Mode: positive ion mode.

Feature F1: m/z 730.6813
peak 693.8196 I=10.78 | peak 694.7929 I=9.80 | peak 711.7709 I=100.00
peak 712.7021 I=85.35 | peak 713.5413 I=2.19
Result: Best ion formula, uncertain: C44H90NO6+. The selected precursor is its M+2 isotope peak. tR 1498 s.

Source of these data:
Source given for the study: soil microbial community
Mass spectrometer: LTQ Orbitrap Velos Pro
Study design: Arid grassland soil was dried at 45 C for 7 days to simulate summer drought, then wet to 19% water content. The soil lipidome was profiled over the first 180 min after wet-up, compared with the dry soil at 0 min.
Method: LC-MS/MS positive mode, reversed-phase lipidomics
Material: arid grassland soil
Treatment: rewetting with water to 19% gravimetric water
Time: 180 min after wet-up
Title: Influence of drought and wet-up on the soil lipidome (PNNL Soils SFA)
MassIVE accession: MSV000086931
